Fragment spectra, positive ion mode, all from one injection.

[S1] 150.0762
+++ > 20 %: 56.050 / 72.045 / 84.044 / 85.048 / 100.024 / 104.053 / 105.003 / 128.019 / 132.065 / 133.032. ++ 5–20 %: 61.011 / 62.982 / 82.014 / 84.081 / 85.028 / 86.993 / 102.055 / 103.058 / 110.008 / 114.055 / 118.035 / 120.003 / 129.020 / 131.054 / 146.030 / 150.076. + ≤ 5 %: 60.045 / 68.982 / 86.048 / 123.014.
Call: Ion formula probably C5H12NO4+. This spectrum alone may not be enough to confirm it. Some main peaks are unassigned, so the spectrum may be mixed. Observed at 18 s.

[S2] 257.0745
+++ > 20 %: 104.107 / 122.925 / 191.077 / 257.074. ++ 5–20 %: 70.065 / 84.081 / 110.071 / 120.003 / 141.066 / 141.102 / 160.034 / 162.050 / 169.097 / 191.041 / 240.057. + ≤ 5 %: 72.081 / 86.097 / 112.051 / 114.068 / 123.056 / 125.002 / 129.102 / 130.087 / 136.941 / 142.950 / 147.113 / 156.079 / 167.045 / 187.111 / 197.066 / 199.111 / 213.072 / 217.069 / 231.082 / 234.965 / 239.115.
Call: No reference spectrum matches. No formula scored well. By mass alone: 72.081 C4H10N+, 70.065 C4H8N+. Possible markers: 70.065 (proline immonium). Observed at 20 s.

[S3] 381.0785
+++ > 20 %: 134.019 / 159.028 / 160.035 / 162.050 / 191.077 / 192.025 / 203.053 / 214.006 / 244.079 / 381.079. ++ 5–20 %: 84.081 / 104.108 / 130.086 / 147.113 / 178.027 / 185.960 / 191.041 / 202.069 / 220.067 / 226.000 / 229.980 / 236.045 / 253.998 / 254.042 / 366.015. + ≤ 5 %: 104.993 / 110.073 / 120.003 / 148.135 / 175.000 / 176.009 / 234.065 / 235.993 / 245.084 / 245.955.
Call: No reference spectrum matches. Tentative formulas, best first: C16H18ClN4O3S+ (97% of fragment height). By mass alone: 147.113 C6H15N2O2+, 104.108 C5H14NO+, 84.081 C5H10N+. Observed at 20 s.

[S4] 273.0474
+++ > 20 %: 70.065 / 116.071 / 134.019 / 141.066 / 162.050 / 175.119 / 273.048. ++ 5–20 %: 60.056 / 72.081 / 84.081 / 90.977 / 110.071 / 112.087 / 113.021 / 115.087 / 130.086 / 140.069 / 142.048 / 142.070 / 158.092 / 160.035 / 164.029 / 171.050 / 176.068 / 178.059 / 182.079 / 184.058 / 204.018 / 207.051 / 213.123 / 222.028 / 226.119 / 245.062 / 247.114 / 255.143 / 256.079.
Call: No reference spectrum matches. No formula scored well. By mass alone: 116.071 C5H10NO2+, 115.087 C5H11N2O+, 72.081 C4H10N+, 70.065 C4H8N+. Possible markers: 70.065 (proline immonium). Observed at 21 s.

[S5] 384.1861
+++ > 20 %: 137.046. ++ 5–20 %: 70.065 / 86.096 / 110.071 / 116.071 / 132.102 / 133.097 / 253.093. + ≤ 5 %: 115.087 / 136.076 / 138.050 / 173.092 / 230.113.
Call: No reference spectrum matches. No formula scored well. By mass alone: 116.071 C5H10NO2+, 86.096 C5H12N+, 70.065 C4H8N+. Observed at 30 s.

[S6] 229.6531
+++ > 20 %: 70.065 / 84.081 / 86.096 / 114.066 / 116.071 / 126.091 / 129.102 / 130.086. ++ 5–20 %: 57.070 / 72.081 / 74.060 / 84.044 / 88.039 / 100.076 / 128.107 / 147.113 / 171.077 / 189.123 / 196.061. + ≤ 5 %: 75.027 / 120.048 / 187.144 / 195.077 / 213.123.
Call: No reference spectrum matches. No formula scored well. Observed at 35 s.

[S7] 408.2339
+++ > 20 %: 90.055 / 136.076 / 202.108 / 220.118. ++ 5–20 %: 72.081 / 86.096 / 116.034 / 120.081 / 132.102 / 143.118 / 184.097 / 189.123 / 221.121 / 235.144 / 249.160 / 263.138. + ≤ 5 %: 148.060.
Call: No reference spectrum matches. No formula scored well. By mass alone: 120.081 C8H10N+, 116.034 C4H6NO3+, 90.055 C3H8NO2+, 86.096 C5H12N+, 72.081 C4H10N+. Possible markers: 86.096 (leucine or isoleucine immonium). Observed at 41 s.

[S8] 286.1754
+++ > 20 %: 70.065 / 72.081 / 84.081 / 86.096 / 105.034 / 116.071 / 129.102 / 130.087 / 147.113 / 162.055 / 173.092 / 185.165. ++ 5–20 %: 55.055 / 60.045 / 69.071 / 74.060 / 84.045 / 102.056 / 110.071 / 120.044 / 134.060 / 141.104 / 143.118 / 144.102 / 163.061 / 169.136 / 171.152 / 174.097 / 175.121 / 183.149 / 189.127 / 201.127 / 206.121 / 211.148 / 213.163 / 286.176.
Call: Tentatively CC(C)CC(N)C(=O)NCC(=O)N1CCCC1C(=O)O or a related isomer (C13H23N3O4, [M+H]+). Confidence 0.50. Observed at 53 s.
Ranked candidates for C13H23N3O4 [M+H]+: Ile-Gly-Pro, CCC(C)C(N)C(=O)NCC(=O)N1CCCC1C(=O)O, p=0.10; CC(C)CC(N)C(=O)NCC(=O)N1CCCC1C(=O)O, p=0.08; other, p=0.82
Fragment ions: 55.055 C4H7+; 60.045 C2H6NO+; 69.071 C5H9+; 70.065 C4H8N+; 72.081 C4H10N+; 74.060 C3H8NO+; 84.045 C4H6NO+; 84.081 C5H10N+; 86.096 C5H12N+; 102.056 C4H8NO2+; 105.034 C7H5O+; 110.071 C5H8N3+; 116.071 C5H10NO2+; 120.044 C7H6NO+; 129.102 C6H13N2O+; 130.087 C6H12NO2+; 134.060 C8H8NO+; 143.118 C7H15N2O+; 144.102 C7H14NO2+; 147.113 C6H15N2O2+; 173.092 C7H13N2O3+; 183.149 C10H19N2O+; 185.165 C10H21N2O+; 189.127 C11H15N3+•; 286.176 C13H24N3O4+ (precursor)

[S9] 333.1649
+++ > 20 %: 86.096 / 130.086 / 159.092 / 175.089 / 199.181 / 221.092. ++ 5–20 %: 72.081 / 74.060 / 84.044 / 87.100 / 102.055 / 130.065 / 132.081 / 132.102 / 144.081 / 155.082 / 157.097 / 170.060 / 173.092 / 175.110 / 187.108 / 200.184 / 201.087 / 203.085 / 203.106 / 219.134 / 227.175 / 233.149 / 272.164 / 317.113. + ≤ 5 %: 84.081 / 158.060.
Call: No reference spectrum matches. Tentative formulas, best first: C14H25N2O7+ (84% of fragment height). Precursor loses C6H10O4 to 187.108, C8H13NO5 to 130.086. By mass alone: 159.092 C10H11N2+, 144.081 C10H10N+, 132.081 C9H10N+, 130.065 C9H8N+, 102.055 C4H8NO2+, 86.096 C5H12N+, 84.044 C4H6NO+, 74.060 C3H8NO+, 72.081 C4H10N+. Possible markers: 159.092 (tryptophan immonium), 86.096 (leucine or isoleucine immonium). Observed at 67 s.

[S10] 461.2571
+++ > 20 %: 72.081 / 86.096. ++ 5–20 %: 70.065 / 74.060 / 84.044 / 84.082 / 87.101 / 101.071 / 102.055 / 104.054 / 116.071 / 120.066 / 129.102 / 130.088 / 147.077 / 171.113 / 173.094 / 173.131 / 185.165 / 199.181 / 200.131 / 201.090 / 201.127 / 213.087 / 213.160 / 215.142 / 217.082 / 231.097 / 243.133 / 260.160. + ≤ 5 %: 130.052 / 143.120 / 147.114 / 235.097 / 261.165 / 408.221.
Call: Likely formula C20H36N4O8 ([M+H]+, ion C20H37N4O8+). This scan alone may not settle the call. Confidence 0.85. Observed at 84 s.
Fragment ions: 70.065 C4H8N+; 72.081 C4H10N+; 74.060 C3H8NO+; 84.044 C4H6NO+; 84.082 C5H10N+; 86.096 C5H12N+; 101.071 C4H9N2O+; 102.055 C4H8NO2+; 116.071 C5H10NO2+; 120.066 C4H10NO3+; 129.102 C6H13N2O+; 147.077 C5H11N2O3+; 171.113 C8H15N2O2+; 185.165 C10H21N2O+; 199.181 C11H23N2O+; 201.090 C13H13O2+; 201.127 C14H17O+; 213.087 C9H13N2O4+; 213.160 C11H21N2O2+; 217.082 C8H13N2O5+; 231.097 C9H15N2O5+; 243.133 C11H19N2O4+; 260.160 C11H22N3O4+

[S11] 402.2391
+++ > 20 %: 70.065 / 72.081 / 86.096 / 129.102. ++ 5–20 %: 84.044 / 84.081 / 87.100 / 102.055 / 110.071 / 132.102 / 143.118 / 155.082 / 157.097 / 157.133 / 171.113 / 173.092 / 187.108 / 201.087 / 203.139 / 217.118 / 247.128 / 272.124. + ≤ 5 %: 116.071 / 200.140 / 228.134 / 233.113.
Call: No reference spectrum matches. Tentative formulas, best first: C22H32N3O4+ (96% of fragment height). Top candidate: [M+H]+ of C22H31N3O4. Under C22H32N3O4+: peaks explained: 228.134 C10H18N3O3+, 217.118 C9H17N2O4+, 203.139 C9H19N2O3+, 201.087 C8H13N2O4+, 200.140 C9H18N3O2+, 187.108 C8H15N2O3+, 173.092 C7H13N2O3+, 171.113 C8H15N2O2+, 157.133 C8H17N2O+, 157.097 C7H13N2O2+, 155.082 C7H11N2O2+, 143.118 C7H15N2O+, 132.102 C6H14NO2+, 129.102 C6H13N2O+, 116.071 C5H10NO2+, 110.071 C5H8N3+, 102.055 C4H8NO2+, 86.096 C5H12N+, 84.081 C5H10N+, 84.044 C4H6NO+, 72.081 C4H10N+, 70.065 C4H8N+. Observed at 88 s.

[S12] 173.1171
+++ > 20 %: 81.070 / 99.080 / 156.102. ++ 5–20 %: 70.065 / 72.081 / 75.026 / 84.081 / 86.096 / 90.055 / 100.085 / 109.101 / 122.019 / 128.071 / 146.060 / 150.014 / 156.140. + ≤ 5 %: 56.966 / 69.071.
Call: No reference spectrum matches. No formula scored well. By mass alone: 109.101 C8H13+, 81.070 C6H9+. Observed at 90 s.

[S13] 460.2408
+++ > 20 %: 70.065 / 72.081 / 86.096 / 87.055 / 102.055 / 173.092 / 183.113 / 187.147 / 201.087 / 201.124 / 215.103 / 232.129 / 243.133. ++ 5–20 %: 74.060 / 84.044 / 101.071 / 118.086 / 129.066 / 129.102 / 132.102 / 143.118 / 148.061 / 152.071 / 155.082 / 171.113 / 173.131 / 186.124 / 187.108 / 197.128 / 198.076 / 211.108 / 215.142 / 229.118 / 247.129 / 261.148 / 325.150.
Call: Likely formula C19H33N5O8 ([M+H]+, ion C19H34N5O8+). This scan alone may not settle the call. Confidence 0.80. Observed at 92 s.
Fragment ions: 70.065 C4H8N+; 72.081 C4H10N+; 74.060 C3H8NO+; 84.044 C4H6NO+; 86.096 C5H12N+; 87.055 C3H7N2O+; 101.071 C4H9N2O+; 102.055 C4H8NO2+; 118.086 C5H12NO2+; 129.066 C5H9N2O2+; 129.102 C6H13N2O+; 132.102 C6H14NO2+; 143.118 C7H15N2O+; 148.061 C5H10NO4+; 152.071 C8H10NO2+; 155.082 C7H11N2O2+; 171.113 C8H15N2O2+; 173.092 C7H13N2O3+; 183.113 C9H15N2O2+; 186.124 C8H16N3O2+; 187.108 C8H15N2O3+; 197.128 C10H17N2O2+; 201.087 C8H13N2O4+; 201.124 C9H17N2O3+; 211.108 C10H15N2O3+; 215.103 C9H15N2O4+; 215.142 C15H19O+; 229.118 C10H17N2O4+; 232.129 C9H18N3O4+; 243.133 C11H19N2O4+; 247.129 C10H19N2O5+; 261.148 C16H21O3+; 325.150 C14H21N4O5+

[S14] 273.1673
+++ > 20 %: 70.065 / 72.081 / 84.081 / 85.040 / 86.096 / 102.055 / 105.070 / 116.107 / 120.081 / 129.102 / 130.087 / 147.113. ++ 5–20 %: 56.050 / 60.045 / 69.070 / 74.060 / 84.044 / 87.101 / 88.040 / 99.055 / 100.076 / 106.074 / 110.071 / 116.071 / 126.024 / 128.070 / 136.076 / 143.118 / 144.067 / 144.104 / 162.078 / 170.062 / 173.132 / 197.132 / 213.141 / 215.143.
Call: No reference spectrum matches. No formula scored well. By mass alone: 120.081 C8H10N+, 105.070 C8H9+, 99.055 C4H7N2O+, 86.096 C5H12N+, 85.040 C3H5N2O+, 84.081 C5H10N+, 84.044 C4H6NO+, 74.060 C3H8NO+, 72.081 C4H10N+, 70.065 C4H8N+, 69.070 C5H9+, 60.045 C2H6NO+, 56.050 C3H6N+. Possible markers: 120.081 (phenylalanine immonium), 86.096 (leucine or isoleucine immonium), 84.081 (lysine or pipecolate immonium). Observed at 95 s.

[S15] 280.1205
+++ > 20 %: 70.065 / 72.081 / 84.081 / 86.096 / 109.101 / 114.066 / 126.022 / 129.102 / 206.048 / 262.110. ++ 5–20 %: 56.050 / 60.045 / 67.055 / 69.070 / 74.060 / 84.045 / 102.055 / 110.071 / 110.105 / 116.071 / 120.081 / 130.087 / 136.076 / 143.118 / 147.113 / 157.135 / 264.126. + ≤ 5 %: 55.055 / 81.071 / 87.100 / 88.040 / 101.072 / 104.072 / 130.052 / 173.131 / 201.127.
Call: Likely formula C11H21NO5S ([M+H]+, ion C11H22NO5S+). Confidence 0.75. Observed at 100 s.
Fragment ions: 55.055 C4H7+; 56.050 C3H6N+; 60.045 C2H6NO+; 67.055 C5H7+; 69.070 C5H9+; 70.065 C4H8N+; 72.081 C4H10N+; 74.060 C3H8NO+; 81.071 C6H9+; 84.045 C4H6NO+; 84.081 C5H10N+; 86.096 C5H12N+; 88.040 C3H6NO2+; 102.055 C4H8NO2+; 104.072 C4H10NO2+; 109.101 C8H13+; 120.081 C8H10N+; 126.022 C2H8NO3S+; 130.087 C6H12NO2+; 136.076 C8H10NO+; 206.048 C7H12NO4S+; 262.110 C11H20NO4S+

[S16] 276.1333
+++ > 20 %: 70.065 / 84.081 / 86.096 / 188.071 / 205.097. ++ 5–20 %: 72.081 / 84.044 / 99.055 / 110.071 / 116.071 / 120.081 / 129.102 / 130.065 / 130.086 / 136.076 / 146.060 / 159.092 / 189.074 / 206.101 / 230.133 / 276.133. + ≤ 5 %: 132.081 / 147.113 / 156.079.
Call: Tentatively Alanyl-tryptophan, CC(N)C(=O)NC(Cc1c[nH]c2ccccc12)C(=O)O or a related isomer (C14H17N3O3, [M+H]+). Likely class: Carboxylic acids and derivatives. Confidence 0.69. Observed at 106 s.
Ranked candidates for C14H17N3O3 [M+H]+: Alanyl-tryptophan, CC(N)C(=O)NC(Cc1c[nH]c2ccccc12)C(=O)O, p=0.69; other, p=0.31
Fragment ions: 70.065 C4H8N+; 72.081 C4H10N+; 84.044 C4H6NO+; 84.081 C5H10N+; 86.096 C5H12N+; 99.055 C4H7N2O+; 110.071 C5H8N3+; 116.071 C5H10NO2+; 120.081 C8H10N+; 129.102 C6H13N2O+; 130.065 C9H8N+; 130.086 C6H12NO2+; 132.081 C9H10N+; 136.076 C8H10NO+; 146.060 C9H8NO+; 159.092 C10H11N2+; 188.071 C11H10NO2+; 205.097 C11H13N2O2+; 276.133 C14H18N3O3+ (precursor)

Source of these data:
Organism: Mus musculus
Instrument: Q-Exactive
Preparation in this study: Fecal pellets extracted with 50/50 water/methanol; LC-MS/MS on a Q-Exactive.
Setting: On counter
Dose: 4 weeks
Medium: high-fat diet
Time: collection 2
Material: feces
Genotype: LDLR knockout
Latitude and longitude as deposited: 32.84 N, 117.26 W
Treatment: room air control
Cage: 11
Extract: 50/50 water/methanol
Dataset: Mouse Fecal Metabolites
Tags: Mouse, Fecal, Feces
